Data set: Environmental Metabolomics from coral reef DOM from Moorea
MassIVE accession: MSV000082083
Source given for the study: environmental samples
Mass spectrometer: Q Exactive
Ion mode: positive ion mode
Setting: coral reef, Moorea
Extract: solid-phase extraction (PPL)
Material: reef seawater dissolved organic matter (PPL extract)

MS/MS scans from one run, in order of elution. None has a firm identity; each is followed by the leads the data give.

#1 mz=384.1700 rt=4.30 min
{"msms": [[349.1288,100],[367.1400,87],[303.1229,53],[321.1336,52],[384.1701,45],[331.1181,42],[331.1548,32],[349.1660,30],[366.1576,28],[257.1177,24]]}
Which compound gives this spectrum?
Likely metal adduct ion.

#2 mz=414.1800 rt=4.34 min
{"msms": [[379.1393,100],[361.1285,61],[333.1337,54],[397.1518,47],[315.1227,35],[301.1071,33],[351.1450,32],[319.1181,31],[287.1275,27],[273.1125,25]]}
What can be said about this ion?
Likely metal adduct ion.

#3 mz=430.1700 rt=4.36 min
{"msms": [[395.1317,100],[349.1284,62,"C18H21O7+ (loss of CH7NO3)"],[377.1227,54,"C19H21O8+ (loss of 2 H2O + NH3)"],[367.1393,48,"C18H23O8+ (loss of CH5NO2)"],[413.1432,45,"C19H25O10+ (loss of NH3)"],[377.1610,43],[335.1126,40,"C17H19O7+ (loss of C2H9NO3)"],[331.1176,39,"C18H19O6+ (loss of CH9NO4)"],[117.0548,38,"C5H9O3+"],[317.1024,37,"C17H17O6+"]]}
Which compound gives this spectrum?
Ion C19H28NO10+, likely [M+NH4]+ of C19H24O10; structure open.

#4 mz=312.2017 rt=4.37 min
{"msms": [[117.0547,100,"C5H9O3+"],[127.0755,93,"C7H11O2+"],[101.0598,9,"C5H9O2+"],[145.0862,7,"C7H13O3+"],[277.1677,7],[189.1123,7],[294.1339,6],[280.1174,5],[103.0754,5,"C5H11O2+"],[295.1177,5]]}
Annotation?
Ion C13H30NO7+, likely [M+NH4]+ of C13H26O7; structure open. This scan alone may not settle the call.

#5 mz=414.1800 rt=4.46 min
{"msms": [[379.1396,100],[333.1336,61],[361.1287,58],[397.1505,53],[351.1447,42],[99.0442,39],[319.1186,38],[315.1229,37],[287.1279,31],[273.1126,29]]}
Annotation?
Likely metal adduct ion.

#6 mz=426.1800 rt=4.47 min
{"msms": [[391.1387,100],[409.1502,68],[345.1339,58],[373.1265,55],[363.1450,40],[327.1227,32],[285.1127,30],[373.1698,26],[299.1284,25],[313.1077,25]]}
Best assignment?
No confident match or formula.

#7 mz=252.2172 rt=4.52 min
{"msms": [[117.0547,100,"C5H9O3+"],[131.1068,23,"C7H15O2+"],[207.1594,17,"C10H23O4+ (loss of C2H7N)"],[117.0912,13,"C6H13O2+"],[234.1127,9],[118.0945,9],[220.0972,8],[234.1856,8],[174.0552,7],[130.0652,6]]}
What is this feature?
Tentative composition C12H30NO4+.

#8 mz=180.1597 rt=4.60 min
{"msms": [[117.0911,100,"C6H13O2+ (loss of C2H9NO)"],[163.1331,24,"C8H19O3+ (loss of NH3)"],[89.0599,19,"C4H9O2+ (loss of C4H13NO)"],[180.1574,3]]}
Which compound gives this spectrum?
[M+NH4]+ of C8H18O3; best candidate, uncertain: Diethylene glycol diethyl ether, CCOCCOCCOCC.
Structure candidates for C8H18O3 [M+NH4]+, most likely first: Diethylene glycol diethyl ether, CCOCCOCCOCC, p=0.54 | 2,2-diethoxy-1-methoxypropane, CCOC(C)(COC)OCC, p=0.11 | 1,1,2-triethoxyethane, CCOCC(OCC)OCC, p=0.03 | 1,1-diethoxy-2-methoxypropane, CCOC(OCC)C(C)OC, p=0.03 | something else, p=0.29

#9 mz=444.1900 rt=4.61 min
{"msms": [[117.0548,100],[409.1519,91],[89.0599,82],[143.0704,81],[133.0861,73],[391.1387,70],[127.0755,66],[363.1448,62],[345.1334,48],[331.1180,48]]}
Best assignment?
Mass differences fit H2O + NH3 to 409.1519. Ranked ion formulas (unconfirmed): C19H31N3O7P+ (score 0.67, explains 77%); C20H31ClN3O6+ (score 0.09, explains 77%). The first would be C19H30N3O7P as [M+H]+. Assuming C19H31N3O7P+: fragment formulas: 409.1519 C19H26N2O6P+, 143.0704 C7H11O3+, 133.0861 C6H13O3+, 127.0755 C7H11O2+, 117.0548 C5H9O3+, 89.0599 C4H9O2+.

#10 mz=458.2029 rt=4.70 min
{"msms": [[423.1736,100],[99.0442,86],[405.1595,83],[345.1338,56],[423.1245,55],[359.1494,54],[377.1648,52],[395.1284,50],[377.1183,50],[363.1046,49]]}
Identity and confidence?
Composition C21H32NO10+; not identified further. This scan alone may not settle the call.

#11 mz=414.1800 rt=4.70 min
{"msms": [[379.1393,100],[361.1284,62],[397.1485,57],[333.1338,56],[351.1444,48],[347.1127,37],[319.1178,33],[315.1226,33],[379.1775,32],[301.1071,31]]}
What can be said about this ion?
Likely metal adduct ion.

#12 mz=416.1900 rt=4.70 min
{"msms": [[89.0599,100,"C4H9O2+"],[133.0861,82,"C6H13O3+"],[99.0806,58,"C6H11O+"],[143.1069,58,"C8H15O2+"],[399.2594,49],[81.0702,33,"C6H9+"],[187.1330,23,"C10H19O3+"],[87.0443,23,"C4H7O2+"],[177.1125,12,"C8H17O4+"],[381.1544,10,"C19H25O8+ (loss of H2O + NH3)"]]}
What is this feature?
Ion C19H30NO9+, likely [M+NH4]+ of C19H26O9; structure open.

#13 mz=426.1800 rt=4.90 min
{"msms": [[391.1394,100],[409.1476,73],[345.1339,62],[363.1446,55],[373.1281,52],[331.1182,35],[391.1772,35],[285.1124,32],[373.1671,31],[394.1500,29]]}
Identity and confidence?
Not annotated.

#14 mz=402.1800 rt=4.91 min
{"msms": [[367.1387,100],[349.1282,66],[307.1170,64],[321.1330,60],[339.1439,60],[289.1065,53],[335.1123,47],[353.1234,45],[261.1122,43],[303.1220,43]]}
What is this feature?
Likely calcium adduct ion: CaC17H32NO7+.

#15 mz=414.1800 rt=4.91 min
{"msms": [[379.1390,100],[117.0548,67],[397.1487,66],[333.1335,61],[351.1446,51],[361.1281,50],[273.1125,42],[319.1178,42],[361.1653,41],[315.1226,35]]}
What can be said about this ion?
Likely metal adduct ion.

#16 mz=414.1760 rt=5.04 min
{"msms": [[117.0548,100,"C5H9O3+"],[127.0755,92,"C7H11O2+"],[379.1385,51,"C19H23O8+ (loss of H2O + NH3)"],[397.1480,32],[333.1334,29,"C18H21O6+ (loss of CH7NO3)"],[351.1446,29,"C18H23O7+ (loss of CH5NO2)"],[361.1281,29,"C19H21O7+ (loss of 2 H2O + NH3)"],[319.1178,23,"C17H19O6+ (loss of C2H9NO3)"],[361.1658,20],[365.1242,20,"C18H21O8+ (loss of CH7NO)"]]}
Annotation?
Ion C19H28NO9+, likely [M+NH4]+ of C19H24O9; structure open.

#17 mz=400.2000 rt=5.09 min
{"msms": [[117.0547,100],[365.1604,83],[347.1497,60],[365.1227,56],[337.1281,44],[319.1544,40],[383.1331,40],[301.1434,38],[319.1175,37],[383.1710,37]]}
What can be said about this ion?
Small ions: 117.0547 C5H9O3+.

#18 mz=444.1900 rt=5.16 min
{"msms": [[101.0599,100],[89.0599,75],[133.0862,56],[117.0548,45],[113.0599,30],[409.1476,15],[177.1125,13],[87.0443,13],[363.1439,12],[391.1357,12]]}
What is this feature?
Ranked ion formulas (unconfirmed): C19H31N3O7P+ (score 0.73, explains 78%). The first would be C19H30N3O7P as [M+H]+. Assuming C19H31N3O7P+: fragment formulas: 177.1125 C8H17O4+, 133.0862 C6H13O3+, 117.0548 C5H9O3+, 113.0599 C6H9O2+, 101.0599 C5H9O2+, 89.0599 C4H9O2+, 87.0443 C4H7O2+.

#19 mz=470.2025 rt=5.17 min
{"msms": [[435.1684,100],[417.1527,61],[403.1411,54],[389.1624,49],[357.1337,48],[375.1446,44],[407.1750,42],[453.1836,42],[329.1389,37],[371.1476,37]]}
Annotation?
Ion C22H32NO10+, likely [M+NH4]+ of C22H28O10; structure open.

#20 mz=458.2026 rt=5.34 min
{"msms": [[117.0548,100,"C5H9O3+"],[113.0598,82,"C6H9O2+"],[405.1545,57,"C21H25O8+ (loss of 2 H2O + NH3)"],[423.1649,38,"C21H27O9+ (loss of H2O + NH3)"],[127.0755,35,"C7H11O2+"],[363.1444,32,"C19H23O7+ (loss of C2H9NO3)"],[345.1338,28,"C19H21O6+"],[377.1616,27,"C20H25O7+ (loss of CH7NO3)"],[391.1406,24,"C20H23O8+ (loss of CH9NO2)"],[299.1278,19,"C18H19O4+"]]}
What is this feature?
Ion C21H32NO10+, likely [M+NH4]+ of C21H28O10; structure open. This scan alone may not settle the call.

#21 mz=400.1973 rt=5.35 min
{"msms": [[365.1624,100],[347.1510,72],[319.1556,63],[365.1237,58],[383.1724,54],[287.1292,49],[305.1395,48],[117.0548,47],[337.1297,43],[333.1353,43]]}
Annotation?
Ion C19H30NO8+, likely [M+NH4]+ of C19H26O8; structure open.

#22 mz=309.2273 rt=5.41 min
{"msms": [[117.0911,100,"C6H13O2+"],[249.0331,20],[175.1333,19,"C9H19O3+"],[231.1011,10],[203.1067,8],[309.2244,8,"C15H33O6+ precursor"],[291.1238,8],[189.0910,7],[245.1172,7],[99.0804,7,"C6H11O+"]]}
Annotation?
[M+H]+ of C15H32O6; a weak lead is PPG (5), CC(O)COC(C)COC(C)COC(C)COC(C)CO or something close to it.

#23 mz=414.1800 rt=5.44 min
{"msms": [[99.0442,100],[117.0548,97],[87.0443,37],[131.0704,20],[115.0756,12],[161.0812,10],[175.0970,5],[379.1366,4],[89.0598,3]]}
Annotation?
Likely metal adduct ion. This scan alone may not settle the call.

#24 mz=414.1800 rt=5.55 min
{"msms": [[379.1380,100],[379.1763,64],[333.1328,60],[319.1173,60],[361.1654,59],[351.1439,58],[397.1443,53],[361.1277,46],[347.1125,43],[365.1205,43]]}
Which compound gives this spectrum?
Likely metal adduct ion.

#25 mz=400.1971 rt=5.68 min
{"msms": [[365.1616,100],[347.1505,56,"C19H23O6+ (loss of 2 H2O + NH3)"],[319.1552,52,"C18H23O5+ (loss of CH7NO3)"],[333.1348,48,"C18H21O6+ (loss of CH9NO2)"],[383.1721,47,"C19H27O8+ (loss of NH3)"],[305.1393,44,"C17H21O5+ (loss of C2H9NO3)"],[351.1455,42,"C18H23O7+ (loss of CH7NO)"],[287.1289,41,"C17H19O4+"],[337.1664,39,"C18H25O6+ (loss of CH5NO2)"],[259.1340,32,"C16H19O3+"]]}
What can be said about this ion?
Ion C19H30NO8+, likely [M+NH4]+ of C19H26O8; structure open.

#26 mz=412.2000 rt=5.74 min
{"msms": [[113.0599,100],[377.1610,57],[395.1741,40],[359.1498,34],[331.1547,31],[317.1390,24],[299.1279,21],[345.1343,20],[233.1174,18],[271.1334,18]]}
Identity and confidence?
Mass differences fit NH3 to 395.1741. Small ions: 113.0599 C6H9O2+.

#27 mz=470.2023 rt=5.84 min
{"msms": [[435.1610,100],[375.1446,63,"C20H23O7+ (loss of C2H9NO3)"],[421.1472,61],[389.1606,59,"C21H25O7+ (loss of CH7NO3)"],[417.1475,57],[453.1752,55,"C22H29O10+ (loss of NH3)"],[403.1350,55],[357.1334,52,"C20H21O6+"],[407.1734,43],[315.1234,41]]}
What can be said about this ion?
Composition C22H32NO10+; not identified further.

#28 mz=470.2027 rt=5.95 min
{"msms": [[435.1608,100],[99.0441,65,"C5H7O2+"],[389.1589,64,"C21H25O7+ (loss of CH7NO3)"],[403.1355,59],[417.1471,58],[375.1438,56,"C20H23O7+ (loss of C2H9NO3)"],[421.1475,47],[329.1385,46,"C19H21O5+"],[357.1336,46,"C20H21O6+"],[407.1716,45,"C21H27O8+ (loss of CH5NO2)"]]}
Which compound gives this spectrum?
Ion C22H32NO10+, likely [M+NH4]+ of C22H28O10; structure open.

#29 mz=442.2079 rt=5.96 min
{"msms": [[407.1740,100],[389.1590,78,"C21H25O7+ (loss of 2 H2O + NH3)"],[329.1387,65,"C19H21O5+"],[393.1580,63],[361.1656,62,"C20H25O6+ (loss of CH7NO3)"],[375.1446,60,"C20H23O7+ (loss of CH9NO2)"],[425.1874,55],[347.1496,53,"C19H23O6+ (loss of C2H9NO3)"],[301.1434,46,"C18H21O4+"],[357.1333,40,"C20H21O6+ (loss of CH11NO3)"]]}
What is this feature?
Ion C21H32NO9+, likely [M+NH4]+ of C21H28O9; structure open.

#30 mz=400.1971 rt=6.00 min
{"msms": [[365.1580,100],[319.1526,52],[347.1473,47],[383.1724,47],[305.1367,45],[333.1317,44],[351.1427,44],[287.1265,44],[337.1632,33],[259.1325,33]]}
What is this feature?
Tentative composition C19H30NO8+. This scan alone may not settle the call.

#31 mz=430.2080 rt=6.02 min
{"msms": [[395.1738,100],[363.1446,90,"C19H23O7+ (loss of CH9NO2)"],[335.1490,87,"C18H23O6+ (loss of C2H9NO3)"],[377.1599,83,"C20H25O7+ (loss of 2 H2O + NH3)"],[317.1386,77,"C18H21O5+"],[89.0598,75,"C4H9O2+"],[381.1586,73],[345.1336,57,"C19H21O6+ (loss of CH11NO3)"],[349.1651,57,"C19H25O6+ (loss of CH7NO3)"],[303.1225,53,"C17H19O5+"]]}
Identity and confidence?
Ion C20H32NO9+, likely [M+NH4]+ of C20H28O9; structure open.

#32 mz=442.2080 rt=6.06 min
{"msms": [[407.1724,100],[117.0547,84,"C5H9O3+"],[389.1596,71,"C21H25O7+ (loss of 2 H2O + NH3)"],[329.1385,64,"C19H21O5+"],[347.1495,61,"C19H23O6+ (loss of C2H9NO3)"],[375.1445,56,"C20H23O7+ (loss of CH9NO2)"],[301.1434,53,"C18H21O4+"],[361.1653,52,"C20H25O6+ (loss of CH7NO3)"],[379.1794,47],[315.1227,43,"C18H19O5+"]]}
Annotation?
Ion C21H32NO9+, likely [M+NH4]+ of C21H28O9; structure open.

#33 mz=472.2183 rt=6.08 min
{"msms": [[117.0548,100,"C5H9O3+"],[101.0599,52,"C5H9O2+"],[161.0812,9,"C7H13O4+"],[437.1882,7],[405.1588,6],[419.1709,6,"C22H27O8+ (loss of 2 H2O + NH3)"],[377.1630,6],[359.1527,5],[423.1699,5],[273.2085,5]]}
Annotation?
Ion C22H34NO10+, likely [M+NH4]+ of C22H30O10; structure open.

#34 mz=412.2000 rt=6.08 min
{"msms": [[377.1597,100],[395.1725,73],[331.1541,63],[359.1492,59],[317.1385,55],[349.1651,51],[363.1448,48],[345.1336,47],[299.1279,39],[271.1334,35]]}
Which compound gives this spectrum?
Mass differences fit NH3 to 395.1725.
